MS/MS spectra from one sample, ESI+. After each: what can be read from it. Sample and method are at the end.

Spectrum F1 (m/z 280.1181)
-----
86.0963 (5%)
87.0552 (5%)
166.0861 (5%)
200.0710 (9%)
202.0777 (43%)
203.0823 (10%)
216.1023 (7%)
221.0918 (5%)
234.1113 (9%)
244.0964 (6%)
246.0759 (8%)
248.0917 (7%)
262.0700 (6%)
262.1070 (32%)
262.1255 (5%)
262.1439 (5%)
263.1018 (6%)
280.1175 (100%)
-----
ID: Composition C14H18NO5+; not identified further. Elutes at 2.5 min.

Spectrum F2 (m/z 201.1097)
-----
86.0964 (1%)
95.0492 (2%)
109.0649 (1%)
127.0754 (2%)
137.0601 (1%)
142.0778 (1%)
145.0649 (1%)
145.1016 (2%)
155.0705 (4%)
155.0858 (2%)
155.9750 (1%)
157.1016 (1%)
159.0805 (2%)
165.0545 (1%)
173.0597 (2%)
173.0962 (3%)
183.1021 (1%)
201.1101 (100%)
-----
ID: Low-mass fragments fit 155.0705 C8H11O3+, 127.0754 C7H11O2+. No formula scored well. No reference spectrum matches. Elutes at 2.5 min.

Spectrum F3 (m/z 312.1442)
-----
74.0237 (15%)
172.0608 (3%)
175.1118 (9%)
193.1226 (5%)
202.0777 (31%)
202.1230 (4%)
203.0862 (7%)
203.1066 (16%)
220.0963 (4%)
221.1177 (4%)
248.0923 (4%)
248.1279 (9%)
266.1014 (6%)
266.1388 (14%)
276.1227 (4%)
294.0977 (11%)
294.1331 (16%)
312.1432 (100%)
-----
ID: C15H22NO6+; most likely C15H21NO6 as [M+H]+. No structure assigned. Elutes at 2.5 min.
Peak formulas, by exact mass: 312.1432: precursor; 294.1331: C15H20NO5+ (loss of H2O); 276.1227: C15H18NO4+ (loss of 2 H2O); 266.1388: C14H20NO4+ (loss of CH2O2); 266.1014: C13H16NO5+ (loss of C2H6O); 248.1279: C14H18NO3+ (loss of CH2O2 + H2O); 248.0923: C13H14NO4+ (loss of C2H8O2); 221.1177: C13H17O3+ (loss of C2H5NO3); 220.0963: C12H14NO3+ (loss of C3H8O3); 203.1066: C13H15O2+; 202.1230: C13H16NO+; 193.1226: C12H17O2+; 175.1118: C12H15O+; 172.0608: C7H10NO4+; 74.0237: C2H4NO2+
Chance of each structure for C15H21NO6 [M+H]+: Domoic acid, CC(=CC=CC(C)C(=O)O)C1CNC(C(=O)O)C1CC(=O)O: 0.28; none of these: 0.72

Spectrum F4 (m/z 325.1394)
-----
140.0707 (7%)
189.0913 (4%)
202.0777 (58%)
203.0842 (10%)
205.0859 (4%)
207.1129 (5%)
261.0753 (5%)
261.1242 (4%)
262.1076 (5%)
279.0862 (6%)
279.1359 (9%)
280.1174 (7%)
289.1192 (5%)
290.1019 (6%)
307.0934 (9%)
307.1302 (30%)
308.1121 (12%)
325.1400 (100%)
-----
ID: Tentative composition C15H21N2O6+. The call may need more than this one scan. Elutes at 2.5 min.

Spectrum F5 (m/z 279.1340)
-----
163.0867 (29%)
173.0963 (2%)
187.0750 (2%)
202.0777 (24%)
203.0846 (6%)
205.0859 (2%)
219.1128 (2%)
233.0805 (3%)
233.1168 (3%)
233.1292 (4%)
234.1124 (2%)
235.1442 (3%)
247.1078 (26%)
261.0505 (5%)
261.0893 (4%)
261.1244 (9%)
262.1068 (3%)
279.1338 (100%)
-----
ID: Tentative composition C14H19N2O4+. The call may need more than this one scan. Elutes at 2.5 min.
Peak formulas, by exact mass: 279.1338: precursor; 262.1068: C14H16NO4+ (loss of NH3); 247.1078: C13H15N2O3+ (loss of CH4O); 235.1442: C13H19N2O2+ (loss of CO2); 234.1124: C13H16NO3+ (loss of CH3NO); 233.1292: C13H17N2O2+ (loss of CH2O2); 233.0805: C13H13O4+ (loss of CH6N2); 219.1128: C12H15N2O2+ (loss of C2H4O2); 205.0859: C12H13O3+ (loss of C2H6N2O); 187.0750: C12H11O2+ (loss of C2H8N2O2); 173.0963: C12H13O+; 163.0867: C9H11N2O+

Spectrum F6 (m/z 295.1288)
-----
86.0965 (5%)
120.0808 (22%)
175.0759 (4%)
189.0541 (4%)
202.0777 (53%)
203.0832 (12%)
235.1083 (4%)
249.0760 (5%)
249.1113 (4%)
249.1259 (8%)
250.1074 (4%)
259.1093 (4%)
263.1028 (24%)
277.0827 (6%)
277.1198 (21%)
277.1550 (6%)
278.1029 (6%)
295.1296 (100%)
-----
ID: Tentative composition C14H19N2O5+. This scan alone may not settle the call. Elutes at 2.6 min.

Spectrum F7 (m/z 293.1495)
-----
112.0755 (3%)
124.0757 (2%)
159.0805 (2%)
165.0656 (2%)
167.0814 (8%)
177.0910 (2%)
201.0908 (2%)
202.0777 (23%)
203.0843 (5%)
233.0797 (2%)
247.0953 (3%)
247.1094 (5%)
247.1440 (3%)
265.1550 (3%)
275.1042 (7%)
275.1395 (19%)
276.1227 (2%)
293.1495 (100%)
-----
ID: Tentative composition C15H21N2O4+. Elutes at 2.6 min.

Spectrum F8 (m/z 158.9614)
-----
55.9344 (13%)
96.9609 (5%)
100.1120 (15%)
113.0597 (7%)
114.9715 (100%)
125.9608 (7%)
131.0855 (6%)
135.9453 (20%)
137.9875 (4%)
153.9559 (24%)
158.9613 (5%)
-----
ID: Reads as inorganic or metal-containing ion. Elutes at 2.6 min.

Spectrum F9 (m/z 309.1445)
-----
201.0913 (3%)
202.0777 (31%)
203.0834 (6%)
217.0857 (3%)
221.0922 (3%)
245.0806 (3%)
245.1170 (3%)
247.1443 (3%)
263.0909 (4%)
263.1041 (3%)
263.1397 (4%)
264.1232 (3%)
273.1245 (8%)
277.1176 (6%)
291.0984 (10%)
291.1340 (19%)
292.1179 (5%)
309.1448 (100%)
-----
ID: Composition C15H21N2O5+; not identified further. This scan alone may not settle the call. Elutes at 2.6 min.

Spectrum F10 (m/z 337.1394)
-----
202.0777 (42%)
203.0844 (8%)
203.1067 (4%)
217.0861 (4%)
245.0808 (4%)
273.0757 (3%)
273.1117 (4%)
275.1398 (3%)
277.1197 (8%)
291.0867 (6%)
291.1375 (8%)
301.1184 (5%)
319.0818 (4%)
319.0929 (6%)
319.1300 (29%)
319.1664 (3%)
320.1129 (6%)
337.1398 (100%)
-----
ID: Tentative composition C16H21N2O6+. Elutes at 2.6 min.

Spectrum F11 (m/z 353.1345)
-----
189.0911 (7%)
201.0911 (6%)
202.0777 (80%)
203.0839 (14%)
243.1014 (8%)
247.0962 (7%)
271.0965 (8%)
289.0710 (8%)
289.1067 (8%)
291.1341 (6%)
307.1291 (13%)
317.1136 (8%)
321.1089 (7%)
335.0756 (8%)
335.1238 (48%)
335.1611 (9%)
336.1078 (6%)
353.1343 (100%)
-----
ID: Tentative composition C16H21N2O7+. The call may need more than this one scan. Elutes at 2.6 min.

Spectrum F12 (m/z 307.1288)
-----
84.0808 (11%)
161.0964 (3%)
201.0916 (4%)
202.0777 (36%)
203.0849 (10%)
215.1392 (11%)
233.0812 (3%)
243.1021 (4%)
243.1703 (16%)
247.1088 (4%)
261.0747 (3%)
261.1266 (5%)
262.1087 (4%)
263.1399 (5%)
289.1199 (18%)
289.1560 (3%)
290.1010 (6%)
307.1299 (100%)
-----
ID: Tentative composition C15H19N2O5+. The call may need more than this one scan. Elutes at 2.6 min.

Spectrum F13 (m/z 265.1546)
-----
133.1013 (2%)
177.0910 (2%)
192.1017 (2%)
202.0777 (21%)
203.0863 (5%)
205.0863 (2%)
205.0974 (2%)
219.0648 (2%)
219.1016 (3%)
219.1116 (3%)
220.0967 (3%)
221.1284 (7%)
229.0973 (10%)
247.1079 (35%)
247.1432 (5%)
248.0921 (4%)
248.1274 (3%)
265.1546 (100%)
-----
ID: Tentative composition C14H21N2O3+. Elutes at 2.6 min.

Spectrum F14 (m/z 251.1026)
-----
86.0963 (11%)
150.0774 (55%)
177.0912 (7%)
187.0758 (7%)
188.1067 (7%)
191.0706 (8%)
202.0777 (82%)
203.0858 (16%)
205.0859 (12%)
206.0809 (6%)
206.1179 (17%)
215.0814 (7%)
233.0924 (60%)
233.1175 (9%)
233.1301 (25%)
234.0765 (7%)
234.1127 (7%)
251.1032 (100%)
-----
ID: Composition C12H15N2O4+; not identified further. This scan alone may not settle the call. Elutes at 2.6 min.

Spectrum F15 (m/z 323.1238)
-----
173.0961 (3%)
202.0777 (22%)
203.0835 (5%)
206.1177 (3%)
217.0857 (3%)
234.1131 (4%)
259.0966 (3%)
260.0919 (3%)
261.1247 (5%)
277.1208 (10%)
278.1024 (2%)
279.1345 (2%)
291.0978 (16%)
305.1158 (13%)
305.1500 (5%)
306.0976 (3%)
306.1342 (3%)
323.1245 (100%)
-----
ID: Tentative composition C15H19N2O6+. Elutes at 2.6 min.

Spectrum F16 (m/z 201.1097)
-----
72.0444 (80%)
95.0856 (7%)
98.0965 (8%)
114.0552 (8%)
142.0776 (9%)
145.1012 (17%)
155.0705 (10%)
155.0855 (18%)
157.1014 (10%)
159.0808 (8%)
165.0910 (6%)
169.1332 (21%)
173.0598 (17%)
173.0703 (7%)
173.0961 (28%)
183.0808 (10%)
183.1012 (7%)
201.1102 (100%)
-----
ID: Tentative composition C8H18NaO4+. This ion alone may not settle the call. Elutes at 2.7 min.

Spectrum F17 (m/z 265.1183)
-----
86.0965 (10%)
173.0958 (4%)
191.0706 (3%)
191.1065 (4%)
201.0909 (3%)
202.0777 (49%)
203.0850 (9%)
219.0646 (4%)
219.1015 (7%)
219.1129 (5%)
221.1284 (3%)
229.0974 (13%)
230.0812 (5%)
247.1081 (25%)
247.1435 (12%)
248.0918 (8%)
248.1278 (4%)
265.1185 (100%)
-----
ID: Tentative composition C13H17N2O4+. Elutes at 2.7 min.

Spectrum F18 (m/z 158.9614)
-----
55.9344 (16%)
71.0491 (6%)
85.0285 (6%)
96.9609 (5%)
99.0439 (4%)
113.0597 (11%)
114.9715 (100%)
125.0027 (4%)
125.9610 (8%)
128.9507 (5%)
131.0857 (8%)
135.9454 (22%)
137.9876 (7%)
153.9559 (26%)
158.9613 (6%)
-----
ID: Reads as inorganic or metal-containing ion. Elutes at 2.7 min.

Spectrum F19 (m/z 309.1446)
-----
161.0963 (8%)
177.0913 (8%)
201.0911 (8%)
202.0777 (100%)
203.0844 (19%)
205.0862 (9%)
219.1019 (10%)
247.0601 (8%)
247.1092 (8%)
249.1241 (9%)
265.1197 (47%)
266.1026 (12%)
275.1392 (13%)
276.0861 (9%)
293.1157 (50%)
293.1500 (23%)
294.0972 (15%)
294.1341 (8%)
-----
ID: Composition C15H21N2O5+; not identified further. This scan alone may not settle the call. Elutes at 2.7 min.

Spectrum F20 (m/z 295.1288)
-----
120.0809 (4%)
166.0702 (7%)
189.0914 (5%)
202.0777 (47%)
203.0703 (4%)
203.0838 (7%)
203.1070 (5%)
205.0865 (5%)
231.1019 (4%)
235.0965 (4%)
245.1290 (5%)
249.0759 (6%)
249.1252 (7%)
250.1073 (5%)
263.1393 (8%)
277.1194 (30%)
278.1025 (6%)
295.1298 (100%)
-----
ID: C14H19N2O5+; most likely C14H18N2O5 as [M+H]+. No structure assigned. Elutes at 2.7 min.

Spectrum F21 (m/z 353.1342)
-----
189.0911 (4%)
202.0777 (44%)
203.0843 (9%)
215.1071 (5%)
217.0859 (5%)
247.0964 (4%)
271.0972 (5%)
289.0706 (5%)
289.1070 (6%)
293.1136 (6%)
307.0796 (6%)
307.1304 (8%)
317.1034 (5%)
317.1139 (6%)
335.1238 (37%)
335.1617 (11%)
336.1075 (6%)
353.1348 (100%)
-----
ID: Tentative composition C16H21N2O7+. The call may need more than this one scan. Elutes at 2.7 min.

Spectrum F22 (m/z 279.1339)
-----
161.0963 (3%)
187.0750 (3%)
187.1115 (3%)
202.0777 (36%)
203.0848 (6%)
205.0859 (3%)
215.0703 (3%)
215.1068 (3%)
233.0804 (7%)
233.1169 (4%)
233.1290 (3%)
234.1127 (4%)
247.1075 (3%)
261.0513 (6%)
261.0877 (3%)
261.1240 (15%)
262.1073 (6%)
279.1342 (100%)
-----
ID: Tentative composition C14H19N2O4+. This scan alone may not settle the call. Elutes at 2.7 min.

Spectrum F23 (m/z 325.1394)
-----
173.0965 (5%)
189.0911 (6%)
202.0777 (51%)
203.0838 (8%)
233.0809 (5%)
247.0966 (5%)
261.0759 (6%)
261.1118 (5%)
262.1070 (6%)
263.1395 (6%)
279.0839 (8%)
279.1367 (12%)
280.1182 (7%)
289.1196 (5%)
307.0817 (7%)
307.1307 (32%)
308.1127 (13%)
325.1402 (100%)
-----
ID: Composition C15H21N2O6+; not identified further. This scan alone may not settle the call. Elutes at 2.8 min.

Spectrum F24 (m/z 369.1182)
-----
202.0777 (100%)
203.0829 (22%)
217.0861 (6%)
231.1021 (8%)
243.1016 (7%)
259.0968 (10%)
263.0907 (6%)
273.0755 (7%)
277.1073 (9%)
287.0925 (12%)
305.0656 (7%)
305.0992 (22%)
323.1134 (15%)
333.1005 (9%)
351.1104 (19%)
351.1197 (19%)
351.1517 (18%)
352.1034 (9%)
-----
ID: Tentative composition C17H21O9+. Elutes at 2.8 min.
Peak formulas, by exact mass: 323.1134: C16H19O7+ (loss of CH2O2); 305.0656: C15H13O7+ (loss of C2H8O2); 277.1073: C15H17O5+ (loss of C2H4O4); 273.0755: C15H13O5+ (loss of C2H8O4); 263.0907: C14H15O5+; 259.0968: C15H15O4+; 243.1016: C15H15O3+; 231.1021: C14H15O3+; 217.0861: C13H13O3+

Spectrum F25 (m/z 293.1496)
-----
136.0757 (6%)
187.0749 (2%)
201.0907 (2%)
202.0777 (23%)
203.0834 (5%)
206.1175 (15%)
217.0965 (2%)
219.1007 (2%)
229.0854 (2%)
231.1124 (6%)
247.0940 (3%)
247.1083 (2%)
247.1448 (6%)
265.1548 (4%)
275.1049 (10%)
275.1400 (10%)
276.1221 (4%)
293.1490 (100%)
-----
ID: Tentative composition C15H21N2O4+. This scan alone may not settle the call. Elutes at 2.8 min.

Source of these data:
Listed for the study as a whole: Synechococcus, environmental samples
MS platform: Orbitrap Exploris 480
Material: DOM extract with high algal extract (45 ug)
Method: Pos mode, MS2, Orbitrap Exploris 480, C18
Study: DOM Interlab Ring Trial LCMS - Lab 26
